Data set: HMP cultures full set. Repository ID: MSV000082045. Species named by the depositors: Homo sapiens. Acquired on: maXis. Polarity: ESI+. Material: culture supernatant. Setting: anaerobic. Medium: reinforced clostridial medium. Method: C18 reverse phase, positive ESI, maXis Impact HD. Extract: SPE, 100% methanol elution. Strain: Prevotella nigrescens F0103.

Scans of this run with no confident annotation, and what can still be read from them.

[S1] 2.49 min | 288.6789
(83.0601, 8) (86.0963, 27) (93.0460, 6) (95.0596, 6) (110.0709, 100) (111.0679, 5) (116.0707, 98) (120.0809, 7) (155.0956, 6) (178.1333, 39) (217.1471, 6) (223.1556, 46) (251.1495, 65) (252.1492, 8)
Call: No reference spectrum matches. No confident formula. Small ions: 86.0963 C5H12N+, 83.0601 C4H7N2+.

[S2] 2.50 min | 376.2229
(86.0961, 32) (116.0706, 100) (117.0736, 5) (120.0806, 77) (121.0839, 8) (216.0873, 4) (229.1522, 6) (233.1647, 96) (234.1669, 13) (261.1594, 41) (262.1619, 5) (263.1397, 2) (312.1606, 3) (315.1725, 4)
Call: C20H30N3O4+; most likely C20H29N3O4 as [M+H]+. No structure assigned. Class: Carboxylic acids and derivatives.
Candidates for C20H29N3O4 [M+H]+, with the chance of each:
  Phe-Ile-Pro, CCC(C)C(NC(=O)C(N)Cc1ccccc1)C(=O)N1CCCC1C(=O)O: 0.09
  Phe-Leu-Pro, CC(C)CC(NC(=O)C(N)Cc1ccccc1)C(=O)N1CCCC1C(=O)O: 0.06
  other: 0.85

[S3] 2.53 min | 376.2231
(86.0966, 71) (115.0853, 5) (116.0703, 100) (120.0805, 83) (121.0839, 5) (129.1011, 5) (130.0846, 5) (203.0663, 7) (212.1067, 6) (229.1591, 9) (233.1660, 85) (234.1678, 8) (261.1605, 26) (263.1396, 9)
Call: [M+H]+ of C20H29N3O4; a weak lead is Leu-Phe-Pro, CC(C)CC(N)C(=O)NC(Cc1ccccc1)C(=O)N1CCCC1C(=O)O or something close to it.
Candidates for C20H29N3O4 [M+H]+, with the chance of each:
  Leu-Phe-Pro, CC(C)CC(N)C(=O)NC(Cc1ccccc1)C(=O)N1CCCC1C(=O)O: 0.25
  Ile-Phe-Pro, CCC(C)C(N)C(=O)NC(Cc1ccccc1)C(=O)N1CCCC1C(=O)O: 0.09
  Phe-Leu-Pro, CC(C)CC(NC(=O)C(N)Cc1ccccc1)C(=O)N1CCCC1C(=O)O: 0.04
  Phe-Ile-Pro, CCC(C)C(NC(=O)C(N)Cc1ccccc1)C(=O)N1CCCC1C(=O)O: 0.04
  other: 0.58

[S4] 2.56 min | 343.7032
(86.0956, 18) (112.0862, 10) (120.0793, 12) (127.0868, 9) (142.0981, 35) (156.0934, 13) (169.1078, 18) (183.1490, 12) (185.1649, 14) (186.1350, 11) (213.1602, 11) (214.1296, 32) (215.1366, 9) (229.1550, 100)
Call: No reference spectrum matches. No confident formula. Small ions: 86.0956 C5H12N+.

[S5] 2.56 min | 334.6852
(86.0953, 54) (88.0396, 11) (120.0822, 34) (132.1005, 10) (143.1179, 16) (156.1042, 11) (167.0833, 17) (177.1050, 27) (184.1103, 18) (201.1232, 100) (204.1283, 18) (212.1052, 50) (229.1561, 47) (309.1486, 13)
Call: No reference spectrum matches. No confident formula. Small ions: 88.0396 C3H6NO2+, 86.0953 C5H12N+.

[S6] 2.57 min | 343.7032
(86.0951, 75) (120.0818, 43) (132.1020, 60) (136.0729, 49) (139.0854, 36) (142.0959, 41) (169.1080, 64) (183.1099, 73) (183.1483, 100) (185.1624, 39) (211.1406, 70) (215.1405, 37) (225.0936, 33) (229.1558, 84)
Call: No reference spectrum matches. No confident formula. Small ions: 86.0951 C5H12N+.

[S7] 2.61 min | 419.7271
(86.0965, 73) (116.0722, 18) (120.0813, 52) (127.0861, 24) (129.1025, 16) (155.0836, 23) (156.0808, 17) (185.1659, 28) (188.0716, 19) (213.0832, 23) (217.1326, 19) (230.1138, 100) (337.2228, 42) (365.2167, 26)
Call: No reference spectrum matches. No confident formula. Small ions: 156.0808 C11H10N+, 86.0965 C5H12N+.

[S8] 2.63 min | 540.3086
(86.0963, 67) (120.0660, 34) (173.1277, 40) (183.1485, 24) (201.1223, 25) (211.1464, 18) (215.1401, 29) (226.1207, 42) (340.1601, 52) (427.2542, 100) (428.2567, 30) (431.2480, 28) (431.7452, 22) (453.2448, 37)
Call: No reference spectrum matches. No confident formula. Small ions: 86.0963 C5H12N+.
